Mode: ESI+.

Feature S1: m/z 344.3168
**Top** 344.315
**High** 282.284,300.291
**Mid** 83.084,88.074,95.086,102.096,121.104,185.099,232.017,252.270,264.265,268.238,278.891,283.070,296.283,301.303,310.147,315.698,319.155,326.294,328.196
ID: Tentative composition C20H42NO3+. tR 7.4 min.

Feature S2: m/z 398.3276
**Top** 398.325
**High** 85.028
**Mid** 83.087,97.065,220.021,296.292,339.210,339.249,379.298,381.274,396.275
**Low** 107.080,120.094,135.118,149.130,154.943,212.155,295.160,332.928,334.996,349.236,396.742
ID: Tentative composition C23H44NO4+. tR 7.4 min.

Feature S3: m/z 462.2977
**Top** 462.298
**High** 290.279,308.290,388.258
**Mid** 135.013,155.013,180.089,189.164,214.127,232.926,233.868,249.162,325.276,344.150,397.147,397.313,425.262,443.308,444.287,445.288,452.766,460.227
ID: Tentative composition C23H45NO6P+. This scan alone may not settle the call. tR 7.4 min.

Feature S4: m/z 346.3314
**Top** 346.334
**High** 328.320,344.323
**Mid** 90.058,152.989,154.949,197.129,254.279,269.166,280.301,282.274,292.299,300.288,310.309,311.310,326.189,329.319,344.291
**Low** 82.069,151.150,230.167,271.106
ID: Tentative composition C20H44NO3+. tR 7.5 min.

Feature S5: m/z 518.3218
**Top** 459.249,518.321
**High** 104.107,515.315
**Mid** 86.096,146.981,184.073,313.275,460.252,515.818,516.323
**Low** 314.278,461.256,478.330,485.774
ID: A weak lead: LPC 16:0, C24H50NO7P, [M+Na]+. tR 7.5 min.
Fragment ions: m/z 86.096 C5H12N+ | m/z 104.107 C5H14NO+ | m/z 146.981 C2H5NaO4P+ | m/z 313.275 C19H37O3+ | m/z 459.249 C21H41NaO7P+ loss of C3H9N | m/z 518.321 C24H50NNaO7P+ (precursor)

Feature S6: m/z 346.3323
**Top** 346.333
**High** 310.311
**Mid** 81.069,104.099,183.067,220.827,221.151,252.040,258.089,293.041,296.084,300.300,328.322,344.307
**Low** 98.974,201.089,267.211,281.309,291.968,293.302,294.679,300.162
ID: Tentative composition C20H44NO3+. tR 7.5 min.

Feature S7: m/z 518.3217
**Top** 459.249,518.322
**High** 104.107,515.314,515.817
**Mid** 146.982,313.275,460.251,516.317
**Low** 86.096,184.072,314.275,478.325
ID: A weak lead: LPC 16:0, C24H50NO7P, [M+Na]+. tR 7.5 min.
Fragment ions: m/z 86.096 C5H12N+ | m/z 104.107 C5H14NO+ | m/z 313.275 C19H37O3+ | m/z 459.249 C21H41NaO7P+ loss of C3H9N | m/z 518.322 C24H50NNaO7P+ (precursor)

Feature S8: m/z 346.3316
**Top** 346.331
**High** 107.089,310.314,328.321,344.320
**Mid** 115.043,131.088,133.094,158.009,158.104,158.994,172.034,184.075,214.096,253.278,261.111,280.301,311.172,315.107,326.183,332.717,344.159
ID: Tentative composition C20H44NO3+. This scan alone may not settle the call. tR 7.5 min.

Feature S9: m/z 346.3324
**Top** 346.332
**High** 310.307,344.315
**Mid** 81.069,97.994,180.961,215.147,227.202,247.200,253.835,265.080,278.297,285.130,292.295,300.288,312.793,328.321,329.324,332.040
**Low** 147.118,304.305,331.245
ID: Tentative composition C20H44NO3+. tR 7.6 min.

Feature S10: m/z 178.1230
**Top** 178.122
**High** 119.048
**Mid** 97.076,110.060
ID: Ion C11H16NO+, likely [M+H]+ of C11H15NO; structure open. tR 7.6 min.
Fragment ions: m/z 110.060 C6H8NO+ loss of C5H8 | m/z 119.048 C8H7O+ loss of C3H9N | m/z 178.122 C11H16NO+ (precursor)

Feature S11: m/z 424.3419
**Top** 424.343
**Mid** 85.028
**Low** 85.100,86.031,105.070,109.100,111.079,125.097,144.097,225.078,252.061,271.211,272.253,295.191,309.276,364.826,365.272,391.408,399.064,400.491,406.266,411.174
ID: The ion is C25H46NO4+. This scan alone may not settle the call. tR 7.6 min.

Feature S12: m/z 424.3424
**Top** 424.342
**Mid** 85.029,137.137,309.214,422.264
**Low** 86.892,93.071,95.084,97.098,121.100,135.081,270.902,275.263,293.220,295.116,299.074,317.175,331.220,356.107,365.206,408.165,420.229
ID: Tentative composition C25H46NO4+. tR 7.7 min.

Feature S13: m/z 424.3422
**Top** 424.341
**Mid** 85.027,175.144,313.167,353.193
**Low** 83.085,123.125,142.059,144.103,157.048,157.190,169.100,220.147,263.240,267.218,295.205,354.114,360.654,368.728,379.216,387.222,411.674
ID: Tentative composition C25H46NO4+. tR 7.7 min.

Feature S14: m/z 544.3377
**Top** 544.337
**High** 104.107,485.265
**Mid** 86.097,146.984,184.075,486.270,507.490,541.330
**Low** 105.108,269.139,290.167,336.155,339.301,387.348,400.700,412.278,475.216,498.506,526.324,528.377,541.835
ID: Ion C26H52NNaO7P+, likely [M+Na]+ of C26H52NO7P; structure open. Likely class: Glycerophospholipids. tR 7.7 min.
Fragment ions: m/z 86.097 C5H12N+ | m/z 104.107 C5H14NO+ | m/z 146.984 C4H4O4P+ | m/z 387.348 C23H47O4+ loss of C3H5NNaO3P | m/z 485.265 C23H43NaO7P+ loss of C3H9N | m/z 526.324 C26H50NNaO6P+ loss of H2O

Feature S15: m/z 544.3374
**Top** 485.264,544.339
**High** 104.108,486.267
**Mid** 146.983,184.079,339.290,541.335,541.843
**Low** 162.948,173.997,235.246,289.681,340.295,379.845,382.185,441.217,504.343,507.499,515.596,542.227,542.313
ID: Ion C26H52NNaO7P+, likely [M+Na]+ of C26H52NO7P; structure open. Likely class: Glycerophospholipids. tR 7.7 min.
Fragment ions: m/z 104.108 C5H14NO+ | m/z 485.264 C23H43NaO7P+ loss of C3H9N | m/z 544.339 C26H52NNaO7P+ (precursor)

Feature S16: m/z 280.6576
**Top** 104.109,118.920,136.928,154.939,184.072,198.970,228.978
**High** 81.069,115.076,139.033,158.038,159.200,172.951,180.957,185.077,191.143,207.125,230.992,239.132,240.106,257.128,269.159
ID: Reads as inorganic or metal-containing ion. This scan alone may not settle the call. tR 7.7 min.

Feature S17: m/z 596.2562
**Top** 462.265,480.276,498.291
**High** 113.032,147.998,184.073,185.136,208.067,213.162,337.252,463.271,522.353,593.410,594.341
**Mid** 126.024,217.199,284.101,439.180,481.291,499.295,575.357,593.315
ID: Tentative composition C26H46NO10S2+. Likely class: Steroids and steroid derivatives. tR 7.7 min.
Structure candidates for C26H45NO10S2 [M+H]+, most likely first: 3-Sulfocholyltaurine, CC(CCC(=O)NCCS(=O)(=O)O)C1CCC2C3C(O)CC4CC(OS(=O)(=O)O)CCC4(C)C3CC(O)C12C, p=9% | CC(CCC(=O)NCCS(=O)(=O)O)C1CCC2C3C(OS(=O)(=O)O)C(O)C4CC(O)CCC4(C)C3CCC12C, p=6% | CC(CCC(=O)NCCS(=O)(=O)O)C1CCC2C3C(OS(=O)(=O)O)CC4CC(O)CCC4(C)C3CC(O)C12C, p=5% | not listed, p=80%
Fragment ions: m/z 185.136 C11H21S+ | m/z 213.162 C16H21+ | m/z 217.199 C13H29S+ | m/z 284.101 C10H22NO4S2+ | m/z 439.180 C19H35O7S2+ loss of C7H11NO3 | m/z 498.291 C26H44NO6S+ loss of H2O4S

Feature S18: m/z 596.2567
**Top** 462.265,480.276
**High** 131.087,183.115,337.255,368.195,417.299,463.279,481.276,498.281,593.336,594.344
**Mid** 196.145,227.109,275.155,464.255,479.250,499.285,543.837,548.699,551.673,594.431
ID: Tentative composition C26H46NO10S2+. This scan alone may not settle the call. tR 7.8 min.
Structure candidates for C26H45NO10S2 [M+H]+, most likely first: 3-Sulfocholyltaurine, CC(CCC(=O)NCCS(=O)(=O)O)C1CCC2C3C(O)CC4CC(OS(=O)(=O)O)CCC4(C)C3CC(O)C12C, p=7% | CC(CCC(=O)NCCS(=O)(=O)O)C1CCC2C3C(OS(=O)(=O)O)C(O)C4CC(O)CCC4(C)C3CCC12C, p=4% | CC(CCC(=O)NCCS(=O)(=O)O)C1CCC2C3C(OS(=O)(=O)O)CC4CC(O)CCC4(C)C3CC(O)C12C, p=4% | not listed, p=85%
Fragment ions: m/z 131.087 C10H11+ | m/z 183.115 C14H15+ | m/z 417.299 C23H45O4S+ loss of C3HNO6S | m/z 479.250 C23H43O6S2+ loss of C3H3NO4 | m/z 481.276 C26H41O8+ loss of H5NO2S2

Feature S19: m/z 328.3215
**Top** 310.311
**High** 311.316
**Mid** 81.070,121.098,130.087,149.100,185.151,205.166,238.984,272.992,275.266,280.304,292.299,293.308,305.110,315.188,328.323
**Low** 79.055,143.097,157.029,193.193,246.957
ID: Ion C20H42NO2+, likely [M+H]+ of C20H41NO2; structure open. tR 7.8 min.
Fragment ions: m/z 81.070 C6H9+ | m/z 130.087 C6H12NO2+ loss of C14H30 | m/z 292.299 C20H38N+ loss of 2 H2O | m/z 310.311 C20H40NO+ loss of H2O | m/z 328.323 C20H42NO2+ (precursor)

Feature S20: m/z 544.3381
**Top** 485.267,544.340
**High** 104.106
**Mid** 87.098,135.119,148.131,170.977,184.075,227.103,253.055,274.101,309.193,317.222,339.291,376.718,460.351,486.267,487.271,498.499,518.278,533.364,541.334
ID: Likely the lipid LPC 18:1 (C26H52NO7P, [M+Na]+). tR 7.8 min.
Fragment ions: m/z 104.106 C5H14NO+ | m/z 339.291 C21H39O3+ | m/z 485.267 C23H43NaO7P+ loss of C3H9N | m/z 544.340 C26H52NNaO7P+ (precursor)

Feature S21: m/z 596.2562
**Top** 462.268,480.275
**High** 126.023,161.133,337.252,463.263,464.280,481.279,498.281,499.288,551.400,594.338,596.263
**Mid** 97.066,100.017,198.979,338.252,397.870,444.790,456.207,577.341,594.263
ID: Tentative composition C26H46NO10S2+. Likely class: Steroids and steroid derivatives. tR 7.8 min.
Structure candidates for C26H45NO10S2 [M+H]+, most likely first: 3-Sulfocholyltaurine, CC(CCC(=O)NCCS(=O)(=O)O)C1CCC2C3C(O)CC4CC(OS(=O)(=O)O)CCC4(C)C3CC(O)C12C, p=10% | CC(CCC(=O)NCCS(=O)(=O)O)C1CCC2C3C(OS(=O)(=O)O)CC4CC(O)CCC4(C)C3CC(O)C12C, p=4% | not listed, p=86%
Fragment ions: m/z 97.066 C6H9O+ | m/z 126.023 C2H8NO3S+ | m/z 161.133 C12H17+ | m/z 337.252 C24H33O+ | m/z 499.288 C26H43O9+ loss of H3NOS2

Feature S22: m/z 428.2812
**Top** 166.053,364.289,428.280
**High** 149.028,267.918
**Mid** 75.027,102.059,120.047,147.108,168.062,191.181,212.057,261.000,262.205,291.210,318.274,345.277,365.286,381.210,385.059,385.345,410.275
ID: Ion C23H42NO4S+, likely [M+H]+ of C23H41NO4S; structure open. Likely class: Carboxylic acids and derivatives. tR 7.8 min.
Fragment ions: m/z 75.027 C3H7S+ | m/z 120.047 C4H10NOS+ | m/z 149.028 C5H9O3S+ | m/z 166.053 C5H12NO3S+ | m/z 191.181 C14H23+ | m/z 291.210 C22H27+ loss of CH15NO4S | m/z 345.277 C23H37O2+ loss of H5NO2S | m/z 410.275 C23H40NO3S+ loss of H2O | m/z 428.280 C23H42NO4S+ (precursor)

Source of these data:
Organism or sample type: Mus musculus
Mass spectrometer: maXis
Sample metadata: treatment: high-fat diet; time: 6 months; health: NASH, obesity, ABX; extract: ethanol-water (9:1); material: feces; method: reverse phase C18, ESI positive, maXis Impact HD; antibiotics: ampicillin, vancomycin, neomycin, metronidazole; strain: C57Bl/6
Data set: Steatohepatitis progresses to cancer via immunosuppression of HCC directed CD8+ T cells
